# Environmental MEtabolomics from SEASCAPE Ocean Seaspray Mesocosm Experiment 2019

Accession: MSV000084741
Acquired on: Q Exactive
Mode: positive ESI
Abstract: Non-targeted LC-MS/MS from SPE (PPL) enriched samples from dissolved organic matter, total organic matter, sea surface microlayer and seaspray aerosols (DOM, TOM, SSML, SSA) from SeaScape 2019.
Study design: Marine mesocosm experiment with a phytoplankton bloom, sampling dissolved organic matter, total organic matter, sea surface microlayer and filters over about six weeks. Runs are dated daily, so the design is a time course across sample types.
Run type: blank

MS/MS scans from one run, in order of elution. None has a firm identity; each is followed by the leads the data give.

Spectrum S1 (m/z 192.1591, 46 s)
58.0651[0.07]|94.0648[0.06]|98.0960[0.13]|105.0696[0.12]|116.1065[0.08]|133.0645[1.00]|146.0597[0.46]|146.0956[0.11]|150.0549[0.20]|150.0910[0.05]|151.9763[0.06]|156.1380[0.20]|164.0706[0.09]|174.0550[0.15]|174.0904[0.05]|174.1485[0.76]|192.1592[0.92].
Best ion formula, uncertain: C9H22NO3+. This spectrum alone may not be enough to confirm it.

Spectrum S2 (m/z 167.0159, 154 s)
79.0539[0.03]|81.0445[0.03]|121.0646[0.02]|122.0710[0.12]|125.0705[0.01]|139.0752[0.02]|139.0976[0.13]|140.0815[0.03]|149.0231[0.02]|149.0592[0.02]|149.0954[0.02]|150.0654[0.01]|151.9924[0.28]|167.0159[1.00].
By mass alone: 79.0539 C6H7+.

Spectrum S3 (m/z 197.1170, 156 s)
91.0442[0.05]|93.0687[0.07] = C7H9+|102.8836[0.04]|107.0853[0.18] = C8H11+ loss of C3H6O3|133.1009[0.25] = C10H13+ loss of CH2O2 + H2O|135.1165[0.46] = C10H15+ loss of CH2O3|137.0584[0.07] = C8H9O2+ loss of C3H8O|151.0748[0.07] = C9H11O2+ loss of C2H6O|161.0955[0.27] = C11H13O+ loss of 2 H2O|169.0995[0.10]|170.9475[0.04]|179.1063[1.00] = C11H15O2+ loss of H2O|197.1155[0.68] = C11H17O3+ (precursor).
Tentatively Loliolide, CC1(C)CC(O)CC2(C)OC(=O)C=C12 or a related isomer (C11H16O3, [M+H]+).
Candidates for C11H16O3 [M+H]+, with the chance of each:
- Loliolide, CC1(C)CC(O)CC2(C)OC(=O)C=C12: 0.40
- not listed: 0.60

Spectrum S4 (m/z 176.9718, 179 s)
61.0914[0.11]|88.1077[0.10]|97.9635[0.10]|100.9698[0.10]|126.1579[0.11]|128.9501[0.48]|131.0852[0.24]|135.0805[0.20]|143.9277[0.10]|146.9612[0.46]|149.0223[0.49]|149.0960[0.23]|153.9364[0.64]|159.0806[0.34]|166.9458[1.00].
Losses from the precursor: CH2O to 146.9612.

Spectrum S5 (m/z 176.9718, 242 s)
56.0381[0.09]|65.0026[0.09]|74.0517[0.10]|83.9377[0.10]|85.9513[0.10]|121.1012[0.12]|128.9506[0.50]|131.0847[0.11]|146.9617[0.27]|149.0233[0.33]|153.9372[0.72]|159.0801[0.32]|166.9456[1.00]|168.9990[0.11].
Losses from the precursor: CH2O to 146.9617.

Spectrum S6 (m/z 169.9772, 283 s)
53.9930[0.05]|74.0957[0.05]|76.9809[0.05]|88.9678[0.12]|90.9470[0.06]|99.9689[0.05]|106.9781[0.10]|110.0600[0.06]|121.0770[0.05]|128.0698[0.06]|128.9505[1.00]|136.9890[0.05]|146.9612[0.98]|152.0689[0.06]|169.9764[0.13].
Likely inorganic or metal-containing ion.

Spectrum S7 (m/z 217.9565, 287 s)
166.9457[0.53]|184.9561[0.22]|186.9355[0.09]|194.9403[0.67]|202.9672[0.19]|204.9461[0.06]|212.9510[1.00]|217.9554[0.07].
Likely inorganic or metal-containing ion.

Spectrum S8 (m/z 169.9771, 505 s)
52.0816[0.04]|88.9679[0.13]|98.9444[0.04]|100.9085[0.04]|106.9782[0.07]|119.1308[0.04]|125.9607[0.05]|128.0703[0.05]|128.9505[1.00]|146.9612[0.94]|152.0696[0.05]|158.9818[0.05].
Likely inorganic or metal-containing ion.

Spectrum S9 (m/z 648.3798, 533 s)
89.0594[0.36] = C4H9O2+|107.0703[0.05] = C4H11O3+|111.0441[0.07] = C6H7O2+|129.0545[0.09] = C6H9O3+|133.0855[0.22] = C6H13O3+|155.0699[0.56] = C8H11O3+|172.9196[0.05]|173.0806[1.00] = C8H13O4+|199.0978[0.06]|217.1073[0.15] = C10H17O5+|248.9146[0.05]|261.1320[0.11] = C12H21O6+|276.1096[0.04]|640.3929[0.04].
Tentatively O=C(O)CCCCC(=O)OCCOCCOCCOCCOCCOCCOCCOCCOCCOCCOCCO or a related isomer (C28H54O15, [M+NH4]+).
Candidates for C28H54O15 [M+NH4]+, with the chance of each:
- O=C(O)CCCCC(=O)OCCOCCOCCOCCOCCOCCOCCOCCOCCOCCOCCO: 0.43
- not listed: 0.57

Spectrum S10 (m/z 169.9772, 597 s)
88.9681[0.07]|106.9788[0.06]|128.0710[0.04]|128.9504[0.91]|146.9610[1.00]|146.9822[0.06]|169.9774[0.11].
Likely inorganic or metal-containing ion.

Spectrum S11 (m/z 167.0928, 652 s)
79.0539[0.03]|81.0442[0.11] = C4H5N2+ loss of C3H6N2O|95.0491[0.02]|95.9986[0.02]|105.1266[0.03]|107.0850[0.02]|120.1632[0.02]|120.9806[0.04]|121.0645[0.04]|121.1010[0.03]|122.0709[0.33] = C6H8N3+ loss of CH3NO|139.0755[0.03]|139.0976[0.46] = C6H11N4+ loss of CO|140.0819[0.07] = C6H10N3O+ loss of HCN|141.0474[0.02]|149.0969[0.02]|150.0661[0.04] = C7H8N3O+ loss of NH3|167.0934[1.00] = C7H11N4O+ (precursor).
Likely formula C7H10N4O ([M+H]+, ion C7H11N4O+). Class: Diazines.
Candidates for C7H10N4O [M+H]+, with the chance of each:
- 4-amino-5-formamidomethyl-2-methylpyrimidine, Cc1ncc(CNC=O)c(N)n1: 0.37
- not listed: 0.63

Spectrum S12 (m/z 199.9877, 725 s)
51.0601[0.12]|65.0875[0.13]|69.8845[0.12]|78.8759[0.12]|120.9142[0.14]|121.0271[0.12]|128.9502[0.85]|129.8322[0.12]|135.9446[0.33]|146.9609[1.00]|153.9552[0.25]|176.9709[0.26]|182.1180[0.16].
Likely inorganic or metal-containing ion.

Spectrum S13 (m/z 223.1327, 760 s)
57.0695[0.07] = C4H9+|81.0694[0.04] = C6H9+|82.9720[0.02]|97.0647[0.09] = C6H9O+|107.0489[0.02] = C7H7O+|107.0575[0.03]|120.9959[0.02]|135.0428[0.04] = C8H7O2+ loss of C5H12O|135.0795[0.04] = C9H11O+ loss of C4H8O2|149.0597[0.12] = C9H9O2+ loss of C4H10O|152.9448[0.03]|159.1160[0.08] = C12H15+ loss of CH2O2 + H2O|163.1108[0.04] = C11H15O+ loss of C2H4O2|177.1272[0.32] = C12H17O+ loss of CH2O2|187.0882[0.02]|187.1116[0.04] = C13H15O+ loss of 2 H2O|205.1225[0.17] = C13H17O2+ loss of H2O|223.1324[1.00] = C13H19O3+ (precursor).
Likely formula C13H18O3 ([M+H]+, ion C13H19O3+).

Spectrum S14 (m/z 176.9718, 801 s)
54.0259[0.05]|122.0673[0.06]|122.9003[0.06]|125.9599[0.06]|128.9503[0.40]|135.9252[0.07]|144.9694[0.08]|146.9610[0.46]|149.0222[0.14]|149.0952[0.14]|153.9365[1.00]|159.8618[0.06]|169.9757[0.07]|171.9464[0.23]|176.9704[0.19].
Likely inorganic or metal-containing ion.

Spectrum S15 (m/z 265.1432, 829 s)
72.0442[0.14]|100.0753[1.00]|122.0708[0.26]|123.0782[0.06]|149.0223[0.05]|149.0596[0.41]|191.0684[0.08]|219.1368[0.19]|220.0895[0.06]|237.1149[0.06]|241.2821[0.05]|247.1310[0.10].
Best ion formula, uncertain: C15H21O4+. Another ion of the same compound would help confirm this. Much of the strong signal is not assigned to this ion.

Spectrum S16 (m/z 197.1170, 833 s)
62.9996[0.06]|77.9195[0.05]|88.8604[0.06]|107.0848[0.20] = C8H11+ loss of C3H6O3|119.0198[0.06]|121.0645[0.06] = C8H9O+ loss of C3H8O2|128.1123[0.06]|129.8961[0.06]|133.1014[0.27] = C10H13+ loss of CH2O2 + H2O|134.0583[0.05]|135.1165[0.37] = C10H15+ loss of CH2O3|137.0955[0.10] = C9H13O+ loss of C2H4O2|145.1042[0.06]|161.0965[0.23] = C11H13O+ loss of 2 H2O|169.1014[0.06]|179.1064[1.00] = C11H15O2+ loss of H2O|187.0531[0.10]|197.1162[0.66] = C11H17O3+ (precursor).
Tentatively Loliolide, CC1(C)CC(O)CC2(C)OC(=O)C=C12 or a related isomer (C11H16O3, [M+H]+).
Candidates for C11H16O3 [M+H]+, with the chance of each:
- Loliolide, CC1(C)CC(O)CC2(C)OC(=O)C=C12: 0.40
- not listed: 0.60

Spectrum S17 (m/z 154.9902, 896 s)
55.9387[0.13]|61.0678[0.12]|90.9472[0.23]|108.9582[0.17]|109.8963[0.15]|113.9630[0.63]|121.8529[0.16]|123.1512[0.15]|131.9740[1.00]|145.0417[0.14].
Likely inorganic or metal-containing ion.

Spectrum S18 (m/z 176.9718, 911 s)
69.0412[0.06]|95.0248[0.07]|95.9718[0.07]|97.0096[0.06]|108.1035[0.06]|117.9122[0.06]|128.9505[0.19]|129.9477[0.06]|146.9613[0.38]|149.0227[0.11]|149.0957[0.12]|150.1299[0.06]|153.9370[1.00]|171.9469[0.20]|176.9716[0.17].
Likely inorganic or metal-containing ion.

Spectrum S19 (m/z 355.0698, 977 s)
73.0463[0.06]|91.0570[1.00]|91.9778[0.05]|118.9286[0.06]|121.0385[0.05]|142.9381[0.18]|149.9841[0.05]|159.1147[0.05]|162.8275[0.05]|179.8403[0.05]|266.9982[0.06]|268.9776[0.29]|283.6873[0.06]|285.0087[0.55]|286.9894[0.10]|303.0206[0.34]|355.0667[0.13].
Likely siloxane background ion.

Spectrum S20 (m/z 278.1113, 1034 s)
69.0698[0.22] = C5H9+|81.0698[0.18] = C6H9+|83.0852[0.62] = C6H11+|95.0854[0.17] = C7H11+|97.0643[0.22] = C6H9O+|97.1009[0.45] = C7H13+|100.0753[0.29] = C5H10NO+|107.0854[0.23] = C8H11+|111.0803[0.20] = C7H11O+|114.0912[0.31] = C6H12NO+|121.1009[0.21] = C9H13+|125.0958[0.18] = C8H13O+|128.1071[0.17] = C7H14NO+|163.1480[0.54]|181.1588[0.22]|198.1843[0.43] = C12H24NO+ loss of HBr|233.1326[0.22]|278.1115[1.00] = C12H25BrNO+ (precursor).
Best ion formula, uncertain: C12H25BrNO+.
Candidates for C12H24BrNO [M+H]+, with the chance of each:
- 12-bromododecanamide, NC(=O)CCCCCCCCCCCBr: 0.37
- not listed: 0.63

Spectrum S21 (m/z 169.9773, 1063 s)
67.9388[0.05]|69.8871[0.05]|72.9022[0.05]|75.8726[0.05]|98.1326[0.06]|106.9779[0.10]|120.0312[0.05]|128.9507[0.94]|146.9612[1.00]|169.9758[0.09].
Likely inorganic or metal-containing ion.

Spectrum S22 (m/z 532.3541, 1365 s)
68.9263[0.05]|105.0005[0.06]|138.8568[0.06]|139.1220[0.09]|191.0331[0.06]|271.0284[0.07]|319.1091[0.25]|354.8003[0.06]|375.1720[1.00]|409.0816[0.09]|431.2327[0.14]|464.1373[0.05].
Tentative formulas, best first: C31H51NO4P+, score 0.21.
